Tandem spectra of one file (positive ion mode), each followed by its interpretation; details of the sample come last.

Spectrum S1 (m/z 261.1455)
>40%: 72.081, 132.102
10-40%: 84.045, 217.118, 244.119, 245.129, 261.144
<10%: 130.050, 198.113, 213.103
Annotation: [M+H]+ of C11H20N2O5; a weak lead is gamma-Glutamylleucine, CC(C)CC(NC(=O)CCC(N)C(=O)O)C(=O)O or something close to it. Class: Carboxylic acids and derivatives. Retention time: 196 s.
Annotated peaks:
72.081 C4H10N+
84.045 C4H6NO+
130.050 C5H8NO3+
132.102 C6H14NO2+
198.113 C10H16NO3+
217.118 C9H17N2O4+
244.119 C11H18NO5+
261.144 C11H21N2O5+ precursor

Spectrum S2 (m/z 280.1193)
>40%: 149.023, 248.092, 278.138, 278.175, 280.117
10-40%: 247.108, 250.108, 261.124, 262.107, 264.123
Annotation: Likely formula C14H17NO5 ([M+H]+, ion C14H18NO5+). Retention time: 196 s.
Annotated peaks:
149.023 C8H5O3+
248.092 C13H14NO4+
250.108 C13H16NO4+
262.107 C14H16NO4+
280.117 C14H18NO5+ precursor

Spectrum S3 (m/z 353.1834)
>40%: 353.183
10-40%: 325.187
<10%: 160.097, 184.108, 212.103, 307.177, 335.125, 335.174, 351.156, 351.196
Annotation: Tentative composition C16H25N4O5+. Retention time: 197 s.
Annotated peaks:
160.097 C7H14NO3+
184.108 C8H14N3O2+
212.103 C9H14N3O3+
307.177 C15H23N4O3+
325.187 C15H25N4O4+
353.183 C16H25N4O5+ precursor

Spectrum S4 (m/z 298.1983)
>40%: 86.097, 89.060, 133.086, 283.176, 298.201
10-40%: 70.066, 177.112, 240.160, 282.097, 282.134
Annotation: By mass alone: 89.060 C4H9O2+, 86.097 C5H12N+, 70.066 C4H8N+. Possible markers: 89.060 (polyethylene glycol unit), 86.097 (leucine or isoleucine immonium), 70.066 (proline immonium). No formula scored well. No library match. Retention time: 198 s.

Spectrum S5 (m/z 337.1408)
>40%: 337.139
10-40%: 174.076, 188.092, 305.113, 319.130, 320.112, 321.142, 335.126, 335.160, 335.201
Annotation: Tentative composition C16H21N2O6+. Retention time: 198 s.
Annotated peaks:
174.076 C7H12NO4+
188.092 C8H14NO4+
305.113 C15H17N2O5+
319.130 C16H19N2O5+
337.139 C16H21N2O6+ precursor

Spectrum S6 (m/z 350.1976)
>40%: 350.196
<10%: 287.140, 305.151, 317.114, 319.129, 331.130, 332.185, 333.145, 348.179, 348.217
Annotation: Precursor loses H2O to 332.185. No formula scored well. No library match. Retention time: 199 s.

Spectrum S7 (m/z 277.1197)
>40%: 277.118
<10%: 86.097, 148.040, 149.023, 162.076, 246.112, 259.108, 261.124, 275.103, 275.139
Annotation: Tentative composition C14H17N2O4+. Retention time: 199 s.
Annotated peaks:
86.097 C5H12N+
148.040 C8H6NO2+
149.023 C8H5O3+
162.076 C6H12NO4+
259.108 C14H15N2O3+
277.118 C14H17N2O4+ precursor

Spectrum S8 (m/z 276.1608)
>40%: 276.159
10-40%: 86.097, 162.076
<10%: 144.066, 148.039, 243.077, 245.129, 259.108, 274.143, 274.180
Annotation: Tentative composition C16H22NO3+. Retention time: 199 s.
Annotated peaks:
86.097 C5H12N+
144.066 C6H10NO3+
148.039 C8H6NO2+
276.159 C16H22NO3+ precursor

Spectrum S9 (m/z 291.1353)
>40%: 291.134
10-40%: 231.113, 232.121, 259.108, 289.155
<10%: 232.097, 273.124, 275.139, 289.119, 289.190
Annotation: Tentative composition C15H19N2O4+. Retention time: 199 s.
Annotated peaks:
231.113 C13H15N2O2+
232.097 C13H14NO3+
232.121 C13H16N2O2+•
259.108 C14H15N2O3+
273.124 C15H17N2O3+
291.134 C15H19N2O4+ precursor

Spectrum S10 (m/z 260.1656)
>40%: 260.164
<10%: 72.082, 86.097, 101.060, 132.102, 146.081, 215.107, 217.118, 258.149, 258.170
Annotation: Tentative composition C16H22NO2+. This scan alone may not settle the call. Retention time: 200 s.
Annotated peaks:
72.082 C4H10N+
86.097 C5H12N+
101.060 C5H9O2+
132.102 C6H14NO2+
215.107 C14H15O2+
260.164 C16H22NO2+ precursor

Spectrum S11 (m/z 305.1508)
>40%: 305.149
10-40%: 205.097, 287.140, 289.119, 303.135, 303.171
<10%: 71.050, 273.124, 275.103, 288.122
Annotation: Tentative composition C16H21N2O4+. Retention time: 200 s.
Annotated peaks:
71.050 C4H7O+
205.097 C11H13N2O2+
273.124 C15H17N2O3+
275.103 C14H15N2O4+
287.140 C16H19N2O3+
289.119 C15H17N2O4+
305.149 C16H21N2O4+ precursor

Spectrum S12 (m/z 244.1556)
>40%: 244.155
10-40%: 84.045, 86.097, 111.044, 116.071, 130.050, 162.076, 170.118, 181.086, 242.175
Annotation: Composition C12H22NO4+; not identified further. Class: Carboxylic acids and derivatives. This scan alone may not settle the call. Retention time: 201 s.
Annotated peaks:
84.045 C4H6NO+
86.097 C5H12N+
111.044 C6H7O2+
116.071 C5H10NO2+
130.050 C5H8NO3+
162.076 C6H12NO4+
170.118 C9H16NO2+
181.086 C10H13O3+
244.155 C12H22NO4+ precursor

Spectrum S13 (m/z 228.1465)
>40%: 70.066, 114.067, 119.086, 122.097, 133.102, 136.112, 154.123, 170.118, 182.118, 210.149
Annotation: By mass alone: 136.112 C9H14N+, 133.102 C10H13+, 122.097 C8H12N+, 119.086 C9H11+, 70.066 C4H8N+. Possible markers: 70.066 (proline immonium). No formula scored well. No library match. Retention time: 201 s.

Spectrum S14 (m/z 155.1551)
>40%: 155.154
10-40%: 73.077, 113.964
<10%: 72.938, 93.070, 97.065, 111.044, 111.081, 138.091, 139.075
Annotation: Likely formula C9H18N2 ([M+H]+, ion C9H19N2+). Retention time: 202 s.

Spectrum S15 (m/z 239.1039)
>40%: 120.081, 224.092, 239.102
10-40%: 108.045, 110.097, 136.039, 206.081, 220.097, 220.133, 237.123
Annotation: Tentative composition C11H15N2O4+. Retention time: 203 s.
Annotated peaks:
108.045 C6H6NO+
110.097 C7H12N+
120.081 C8H10N+
136.039 C7H6NO2+
239.102 C11H15N2O4+ precursor

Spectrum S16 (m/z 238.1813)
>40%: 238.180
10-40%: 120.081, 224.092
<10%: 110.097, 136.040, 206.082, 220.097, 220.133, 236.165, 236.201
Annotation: Likely formula C14H23NO2 ([M+H]+, ion C14H24NO2+). Retention time: 203 s.

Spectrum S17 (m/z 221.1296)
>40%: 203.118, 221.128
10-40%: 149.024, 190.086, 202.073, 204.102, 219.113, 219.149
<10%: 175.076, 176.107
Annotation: Likely formula C12H16N2O2 ([M+H]+, ion C12H17N2O2+). Retention time: 203 s.
Annotated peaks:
175.076 C11H11O2+
176.107 C11H14NO+
190.086 C11H12NO2+
203.118 C12H15N2O+
204.102 C12H14NO2+
221.128 C12H17N2O2+ precursor

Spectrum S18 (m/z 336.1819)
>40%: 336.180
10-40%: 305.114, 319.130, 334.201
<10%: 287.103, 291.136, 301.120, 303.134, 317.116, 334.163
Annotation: Tentative composition C18H26NO5+. This spectrum alone may not be enough to confirm it. Retention time: 204 s.

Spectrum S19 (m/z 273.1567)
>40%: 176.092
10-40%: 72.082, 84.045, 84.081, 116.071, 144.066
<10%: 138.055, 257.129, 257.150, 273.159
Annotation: By mass alone: 144.066 C6H10NO3+, 116.071 C5H10NO2+, 84.081 C5H10N+, 84.045 C4H6NO+, 72.082 C4H10N+. Formula candidates: C11H21N4O4+, score 0.22. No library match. Retention time: 204 s.

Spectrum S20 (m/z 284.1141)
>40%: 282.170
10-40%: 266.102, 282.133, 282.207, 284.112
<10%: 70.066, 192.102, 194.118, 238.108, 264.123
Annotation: Likely formula C13H17NO6 ([M+H]+, ion C13H18NO6+). Much of the strong signal is not assigned to this ion. Retention time: 205 s.

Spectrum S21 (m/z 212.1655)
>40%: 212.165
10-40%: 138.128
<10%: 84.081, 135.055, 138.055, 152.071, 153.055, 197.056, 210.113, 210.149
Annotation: Likely formula C12H21NO2 ([M+H]+, ion C12H22NO2+). Retention time: 205 s.

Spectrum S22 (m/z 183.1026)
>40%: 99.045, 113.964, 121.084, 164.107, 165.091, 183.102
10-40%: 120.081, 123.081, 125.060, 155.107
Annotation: Precursor loses H2O to 165.091, CO to 155.107, C2H4O2 to 123.081. By mass alone: 120.081 C8H10N+, 99.045 C5H7O2+. Possible markers: 120.081 (phenylalanine immonium). No formula scored well. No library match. Retention time: 205 s.

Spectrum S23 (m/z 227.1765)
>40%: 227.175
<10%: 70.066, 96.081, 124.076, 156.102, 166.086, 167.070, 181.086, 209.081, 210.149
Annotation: Tentative composition C12H23N2O2+. Retention time: 206 s.

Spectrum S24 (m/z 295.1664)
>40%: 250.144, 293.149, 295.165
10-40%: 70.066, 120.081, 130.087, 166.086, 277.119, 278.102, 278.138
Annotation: Composition C15H23N2O4+; not identified further. Retention time: 207 s.
Annotated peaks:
70.066 C4H8N+
120.081 C8H10N+
130.087 C6H12NO2+
166.086 C9H12NO2+
250.144 C14H20NO3+
278.138 C15H20NO4+
295.165 C15H23N2O4+ precursor

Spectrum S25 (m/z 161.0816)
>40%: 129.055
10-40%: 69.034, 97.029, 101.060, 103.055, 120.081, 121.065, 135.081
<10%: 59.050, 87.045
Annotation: Precursor loses CH4O to 129.055, C2H4O2 to 101.060. Formula candidates: C7H13O4+, score 0.51. The first would be C7H12O4 as [M+H]+. If C7H13O4+: fragment formulas: 129.055 C6H9O3+, 101.060 C5H9O2+, 97.029 C5H5O2+, 87.045 C4H7O2+, 69.034 C4H5O+, 59.050 C3H7O+. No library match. Retention time: 207 s.

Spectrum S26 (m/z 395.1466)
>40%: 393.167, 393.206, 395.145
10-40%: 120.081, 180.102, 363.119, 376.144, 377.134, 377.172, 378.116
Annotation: Precursor loses CH4O to 363.119. By mass alone: 120.081 C8H10N+. Possible markers: 120.081 (phenylalanine immonium). No formula scored well. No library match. Retention time: 207 s.

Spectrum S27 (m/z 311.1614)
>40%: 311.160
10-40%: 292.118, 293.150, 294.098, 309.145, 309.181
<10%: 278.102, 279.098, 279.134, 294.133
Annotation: Composition C15H23N2O5+; not identified further. Retention time: 208 s.
Annotated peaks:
279.134 C14H19N2O4+
293.150 C15H21N2O4+
294.133 C15H20NO5+
311.160 C15H23N2O5+ precursor

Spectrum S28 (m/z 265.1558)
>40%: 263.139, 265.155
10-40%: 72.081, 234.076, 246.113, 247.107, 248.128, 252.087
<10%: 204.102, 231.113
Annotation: Composition C14H21N2O3+; not identified further. Retention time: 208 s.

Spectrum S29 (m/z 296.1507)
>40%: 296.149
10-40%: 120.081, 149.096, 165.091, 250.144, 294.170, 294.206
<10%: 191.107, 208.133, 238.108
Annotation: Likely formula C15H21NO5 ([M+H]+, ion C15H22NO5+). Retention time: 208 s.
Annotated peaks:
120.081 C8H10N+
149.096 C10H13O+
165.091 C10H13O2+
191.107 C12H15O2+
208.133 C12H18NO2+
238.108 C12H16NO4+
250.144 C14H20NO3+
296.149 C15H22NO5+ precursor

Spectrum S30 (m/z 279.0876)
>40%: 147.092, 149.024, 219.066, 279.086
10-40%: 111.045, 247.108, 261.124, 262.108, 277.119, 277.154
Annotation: Likely formula C14H14O6 ([M+H]+, ion C14H15O6+). Retention time: 209 s.

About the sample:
Listed for the study as a whole: Synechococcus, environmental samples
Acquired on: Q Exactive HF-X
Preparation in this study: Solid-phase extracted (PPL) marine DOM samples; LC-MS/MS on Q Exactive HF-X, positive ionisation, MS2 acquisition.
Method: positive mode, MS2, Q Exactive HF-X
Project: DOM Interlab-LCMS 2021 - lab 18
